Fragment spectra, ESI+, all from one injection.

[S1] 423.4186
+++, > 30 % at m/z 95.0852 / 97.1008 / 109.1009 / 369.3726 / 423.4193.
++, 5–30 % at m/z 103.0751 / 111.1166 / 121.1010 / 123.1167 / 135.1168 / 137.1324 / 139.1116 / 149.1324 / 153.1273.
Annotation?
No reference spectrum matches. Candidate ion formulas, none certain: C28H55O2+ (96% of fragment height). Assuming C28H55O2+: peaks explained: 369.3726 C24H49O2+, 153.1273 C10H17O+, 149.1324 C11H17+, 139.1116 C9H15O+, 137.1324 C10H17+, 135.1168 C10H15+, 123.1167 C9H15+, 121.1010 C9H13+, 111.1166 C8H15+, 109.1009 C8H13+, 103.0751 C5H11O2+, 97.1008 C7H13+, 95.0852 C7H11+. Eluted at 58.1 min.

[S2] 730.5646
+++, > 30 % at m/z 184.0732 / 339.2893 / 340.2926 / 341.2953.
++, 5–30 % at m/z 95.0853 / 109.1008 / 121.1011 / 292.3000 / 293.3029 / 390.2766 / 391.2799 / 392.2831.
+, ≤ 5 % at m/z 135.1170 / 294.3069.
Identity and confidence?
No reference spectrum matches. No confident formula. By mass alone: 121.1011 C9H13+, 109.1008 C8H13+, 95.0853 C7H11+. Eluted at 58.1 min.

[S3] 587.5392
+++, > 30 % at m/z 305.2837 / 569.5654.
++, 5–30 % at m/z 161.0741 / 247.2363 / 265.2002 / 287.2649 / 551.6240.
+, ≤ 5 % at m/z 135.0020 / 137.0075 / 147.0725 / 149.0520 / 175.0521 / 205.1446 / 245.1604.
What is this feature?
Ion formula probably C39H71O3+. This scan alone may not settle the call. (p = 0.69). Eluted at 58.2 min.
Annotated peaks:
  305.2837 C21H37O+

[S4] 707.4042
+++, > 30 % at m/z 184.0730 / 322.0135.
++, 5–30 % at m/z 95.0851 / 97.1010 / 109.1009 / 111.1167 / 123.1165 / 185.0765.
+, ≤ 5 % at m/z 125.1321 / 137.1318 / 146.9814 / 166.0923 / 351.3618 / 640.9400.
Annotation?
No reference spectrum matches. Candidate ion formulas, none certain: C44H55N2O6+ (84% of fragment height). By mass alone: 123.1165 C9H15+, 111.1167 C8H15+, 109.1009 C8H13+, 97.1010 C7H13+, 95.0851 C7H11+. Eluted at 58.4 min.

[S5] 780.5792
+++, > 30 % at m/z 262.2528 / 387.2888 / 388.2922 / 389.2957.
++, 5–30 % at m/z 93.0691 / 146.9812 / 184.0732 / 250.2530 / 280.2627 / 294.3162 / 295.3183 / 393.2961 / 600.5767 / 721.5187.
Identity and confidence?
Ion formula probably C45H81NO7P+. What was isolated is the M+2 isotope of that ion. (p = 0.85). Eluted at 58.5 min.

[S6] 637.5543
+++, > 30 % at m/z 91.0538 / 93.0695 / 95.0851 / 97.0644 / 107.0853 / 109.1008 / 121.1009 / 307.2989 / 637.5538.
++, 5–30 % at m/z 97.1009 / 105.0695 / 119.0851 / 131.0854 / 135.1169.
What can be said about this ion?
Ion formula probably C43H73O3+. Eluted at 58.6 min.
Annotated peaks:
  637.5538 C43H73O3+ (precursor)
  307.2989 C21H39O+
  135.1169 C10H15+
  131.0854 C10H11+
  121.1009 C9H13+
  119.0851 C9H11+
  109.1008 C8H13+
  107.0853 C8H11+
  105.0695 C8H9+
  97.1009 C7H13+
  97.0644 C6H9O+
  95.0851 C7H11+
  93.0695 C7H9+
  91.0538 C7H7+

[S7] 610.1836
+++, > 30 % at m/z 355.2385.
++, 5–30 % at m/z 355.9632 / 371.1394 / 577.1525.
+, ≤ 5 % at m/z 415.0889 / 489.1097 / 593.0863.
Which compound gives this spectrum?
Likely siloxane background ion. This scan alone may not settle the call. (p = 0.93). Eluted at 58.6 min.

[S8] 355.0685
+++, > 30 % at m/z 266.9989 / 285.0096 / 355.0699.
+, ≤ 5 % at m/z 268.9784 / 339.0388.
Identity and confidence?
Likely siloxane background ion. (p = 0.95). Eluted at 58.7 min.

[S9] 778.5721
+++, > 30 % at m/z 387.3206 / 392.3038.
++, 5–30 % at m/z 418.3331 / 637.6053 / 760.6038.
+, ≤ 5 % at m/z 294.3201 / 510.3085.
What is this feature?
The ion is C45H81NO7P+. Likely class: Glycerophospholipids. This scan alone may not settle the call. (p = 0.98). Eluted at 58.7 min.

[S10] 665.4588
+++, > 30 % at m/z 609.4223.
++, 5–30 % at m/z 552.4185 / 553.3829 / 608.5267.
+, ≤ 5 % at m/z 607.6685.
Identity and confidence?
[M+H]+ of C42H63O4P; best candidate, uncertain: Tris(2,4-di-tert-butylphenyl)phosphate, CC(C)(C)c1ccc(OP(=O)(Oc2ccc(C(C)(C)C)cc2C(C)(C)C)Oc2ccc(C(C)(C)C)cc2C(C)(C)C)c(C(C)(C)C)c1. What was isolated is the M+2 isotope of that ion. (p = 0.68). Eluted at 58.7 min.

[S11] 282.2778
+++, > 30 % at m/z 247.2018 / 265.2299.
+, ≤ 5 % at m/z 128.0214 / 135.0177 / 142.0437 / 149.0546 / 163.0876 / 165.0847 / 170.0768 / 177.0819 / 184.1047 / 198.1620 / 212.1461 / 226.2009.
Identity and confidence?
The ion is C18H36NO+. This scan alone may not settle the call. Much of the strong signal is not assigned to this ion. Eluted at 59.0 min.

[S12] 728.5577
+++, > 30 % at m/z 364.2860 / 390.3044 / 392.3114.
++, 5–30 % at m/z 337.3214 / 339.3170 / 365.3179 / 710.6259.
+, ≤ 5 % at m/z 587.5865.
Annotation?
The ion is C41H79NO7P+. This scan alone may not settle the call. Eluted at 59.1 min.

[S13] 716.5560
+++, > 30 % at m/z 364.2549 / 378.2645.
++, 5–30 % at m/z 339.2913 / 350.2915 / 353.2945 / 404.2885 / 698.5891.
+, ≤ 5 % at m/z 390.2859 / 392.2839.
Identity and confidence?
Likely formula C40H78NO7P ([M+H]+, ion C40H79NO7P+). Likely class: Glycerophospholipids. This scan alone may not settle the call. (p = 0.93). Eluted at 59.2 min.
Annotated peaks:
  378.2645 C22H36NO4+
  339.2913 C24H37N+•

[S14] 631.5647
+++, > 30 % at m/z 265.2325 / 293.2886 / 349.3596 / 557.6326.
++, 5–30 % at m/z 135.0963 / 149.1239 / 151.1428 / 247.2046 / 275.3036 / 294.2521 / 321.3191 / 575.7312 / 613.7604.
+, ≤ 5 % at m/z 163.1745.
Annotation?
Ion formula probably C41H75O4+. Eluted at 59.3 min.

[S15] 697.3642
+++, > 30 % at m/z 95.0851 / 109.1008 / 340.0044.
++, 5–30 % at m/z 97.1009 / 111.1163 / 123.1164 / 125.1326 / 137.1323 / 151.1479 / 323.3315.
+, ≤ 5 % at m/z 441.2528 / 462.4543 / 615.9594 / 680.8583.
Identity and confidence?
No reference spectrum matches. Candidate ion formulas, none certain: C36H54N2NaO10+ (80% of fragment height). By mass alone: 151.1479 C11H19+, 137.1323 C10H17+, 125.1326 C9H17+, 123.1164 C9H15+, 111.1163 C8H15+, 109.1008 C8H13+, 97.1009 C7H13+, 95.0851 C7H11+. Eluted at 59.4 min.

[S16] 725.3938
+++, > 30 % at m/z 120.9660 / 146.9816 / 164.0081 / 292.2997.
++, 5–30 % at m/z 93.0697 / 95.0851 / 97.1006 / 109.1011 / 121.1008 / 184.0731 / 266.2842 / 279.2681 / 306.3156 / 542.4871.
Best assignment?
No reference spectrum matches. No confident formula. By mass alone: 121.1008 C9H13+, 109.1011 C8H13+, 97.1006 C7H13+, 95.0851 C7H11+, 93.0697 C7H9+. Eluted at 59.5 min.

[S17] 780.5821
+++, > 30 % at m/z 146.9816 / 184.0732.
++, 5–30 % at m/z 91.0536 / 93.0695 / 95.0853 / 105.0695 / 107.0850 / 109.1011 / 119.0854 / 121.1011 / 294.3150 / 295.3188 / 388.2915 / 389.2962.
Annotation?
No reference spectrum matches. No confident formula. By mass alone: 121.1011 C9H13+, 119.0854 C9H11+, 109.1011 C8H13+, 107.0850 C8H11+, 105.0695 C8H9+, 95.0853 C7H11+, 93.0695 C7H9+, 91.0536 C7H7+. Eluted at 59.6 min.

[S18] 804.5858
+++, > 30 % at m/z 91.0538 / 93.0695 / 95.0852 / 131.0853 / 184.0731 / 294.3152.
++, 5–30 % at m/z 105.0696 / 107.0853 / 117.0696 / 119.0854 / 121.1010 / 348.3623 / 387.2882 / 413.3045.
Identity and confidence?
Ion formula probably C47H83NO7P+. Likely class: Glycerophospholipids. This scan alone may not settle the call. (p = 0.89). Eluted at 59.7 min.
Annotated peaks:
  413.3045 C27H41O3+
  387.2882 C25H39O3+
  348.3623 C24H46N+
  294.3152 C20H40N+
  184.0731 C5H15NO4P+
  131.0853 C10H11+
  121.1010 C9H13+
  119.0854 C9H11+
  117.0696 C9H9+
  107.0853 C8H11+
  105.0696 C8H9+
  95.0852 C7H11+
  93.0695 C7H9+
  91.0538 C7H7+

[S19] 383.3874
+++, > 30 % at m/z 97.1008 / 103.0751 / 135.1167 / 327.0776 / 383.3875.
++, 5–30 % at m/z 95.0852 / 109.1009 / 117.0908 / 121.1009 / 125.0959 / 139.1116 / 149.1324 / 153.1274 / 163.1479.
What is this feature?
Likely formula C25H50O2 ([M+H]+, ion C25H51O2+). Likely class: Fatty Acyls. (p = 0.87). Eluted at 59.8 min.
Possible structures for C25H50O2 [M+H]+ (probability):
  Methyl tetracosanoate, CCCCCCCCCCCCCCCCCCCCCCCC(=O)OC 0.38
  none of these 0.62
Annotated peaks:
  383.3875 C25H51O2+ (precursor)
  163.1479 C12H19+
  153.1274 C10H17O+
  149.1324 C11H17+
  139.1116 C9H15O+
  135.1167 C10H15+
  125.0959 C8H13O+
  121.1009 C9H13+
  117.0908 C6H13O2+
  109.1009 C8H13+
  103.0751 C5H11O2+
  97.1008 C7H13+
  95.0852 C7H11+

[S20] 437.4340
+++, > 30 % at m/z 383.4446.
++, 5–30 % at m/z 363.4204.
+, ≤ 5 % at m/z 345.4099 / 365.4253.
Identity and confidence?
Ion formula probably C29H57O2+. Another ion of the same compound would help confirm this. Much of the strong signal is not assigned to this ion. Eluted at 59.8 min.

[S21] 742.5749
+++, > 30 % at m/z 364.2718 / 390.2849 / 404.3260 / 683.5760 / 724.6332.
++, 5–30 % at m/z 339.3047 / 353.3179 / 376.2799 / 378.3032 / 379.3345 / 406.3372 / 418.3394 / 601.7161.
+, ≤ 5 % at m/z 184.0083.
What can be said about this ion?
Ion formula probably C42H81NO7P+. This scan alone may not settle the call. Eluted at 59.8 min.

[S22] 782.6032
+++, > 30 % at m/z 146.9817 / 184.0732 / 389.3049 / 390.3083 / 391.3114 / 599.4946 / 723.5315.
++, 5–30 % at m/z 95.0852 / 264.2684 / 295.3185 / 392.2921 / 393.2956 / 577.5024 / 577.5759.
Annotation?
Ion formula probably C45H85NO7P+. This scan alone may not settle the call. (p = 0.70). Eluted at 60.3 min.
Annotated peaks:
  723.5315 C42H76O7P+ loss of C3H9N
  392.2921 C20H43NO4P+
  389.3049 C25H41O3+
  264.2684 C18H34N+
  184.0732 C5H15NO4P+
  95.0852 C7H11+

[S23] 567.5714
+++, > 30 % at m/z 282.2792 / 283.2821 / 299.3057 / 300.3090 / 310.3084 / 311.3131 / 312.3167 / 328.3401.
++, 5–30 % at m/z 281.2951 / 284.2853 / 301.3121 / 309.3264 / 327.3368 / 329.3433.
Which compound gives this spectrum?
The ion is C36H73N2O2+. What was isolated is the M+2 isotope of that ion. Eluted at 60.4 min.

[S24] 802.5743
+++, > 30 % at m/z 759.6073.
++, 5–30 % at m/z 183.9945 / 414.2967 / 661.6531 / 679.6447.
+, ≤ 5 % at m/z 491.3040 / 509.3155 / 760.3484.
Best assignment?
Ion formula probably C45H82NNaO7P+. This scan alone may not settle the call. Much of the strong signal is not assigned to this ion. Eluted at 60.4 min.

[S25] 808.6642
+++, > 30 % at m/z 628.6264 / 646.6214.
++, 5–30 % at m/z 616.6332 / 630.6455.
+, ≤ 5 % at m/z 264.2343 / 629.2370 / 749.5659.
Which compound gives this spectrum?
The ion is C48H90NO8+. This scan alone may not settle the call. Eluted at 60.5 min.

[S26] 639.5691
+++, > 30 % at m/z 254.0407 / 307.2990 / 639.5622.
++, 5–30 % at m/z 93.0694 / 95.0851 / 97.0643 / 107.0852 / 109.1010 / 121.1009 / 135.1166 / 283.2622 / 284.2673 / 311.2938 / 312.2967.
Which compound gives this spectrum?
Ion formula probably C43H75O3+. Eluted at 60.6 min.
Annotated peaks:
  311.2938 C20H39O2+
  307.2990 C21H39O+
  283.2622 C18H35O2+
  135.1166 C10H15+
  121.1009 C9H13+
  109.1010 C8H13+
  107.0852 C8H11+
  97.0643 C6H9O+
  95.0851 C7H11+
  93.0694 C7H9+

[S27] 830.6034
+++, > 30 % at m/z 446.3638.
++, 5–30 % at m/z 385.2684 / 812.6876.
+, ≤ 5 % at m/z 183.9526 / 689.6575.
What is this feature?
The ion is C49H85NO7P+. This scan alone may not settle the call. (p = 0.97). Eluted at 60.8 min.
Annotated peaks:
  446.3638 C28H48NO3+

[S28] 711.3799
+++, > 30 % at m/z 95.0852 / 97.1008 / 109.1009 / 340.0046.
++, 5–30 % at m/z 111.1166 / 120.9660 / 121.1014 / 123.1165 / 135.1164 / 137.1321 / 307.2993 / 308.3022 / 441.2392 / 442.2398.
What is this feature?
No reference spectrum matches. No confident formula. By mass alone: 137.1321 C10H17+, 135.1164 C10H15+, 123.1165 C9H15+, 121.1014 C9H13+, 111.1166 C8H15+, 109.1009 C8H13+, 97.1008 C7H13+, 95.0852 C7H11+. Eluted at 61.0 min.

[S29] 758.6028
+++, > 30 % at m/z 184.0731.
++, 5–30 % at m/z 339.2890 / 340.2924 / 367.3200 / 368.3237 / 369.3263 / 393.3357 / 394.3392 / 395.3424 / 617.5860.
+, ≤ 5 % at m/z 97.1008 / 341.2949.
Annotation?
Ion formula probably C43H85NO7P+. Likely class: Glycerophospholipids. (p = 0.81). Eluted at 61.2 min.
Annotated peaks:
  617.5860 C41H77O3+ loss of C2H8NO4P
  393.3357 C25H45O3+
  367.3200 C23H43O3+
  339.2890 C21H39O3+
  184.0731 C5H15NO4P+

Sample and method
Organism: Homo sapiens
Acquired on: LTQ Orbitrap Velos
Material: Calu-3 2B4 cells
Method: lipidomics, positive mode
Treatment: MERS-CoV delta4b mutant infection
Time: 3 hours
Study: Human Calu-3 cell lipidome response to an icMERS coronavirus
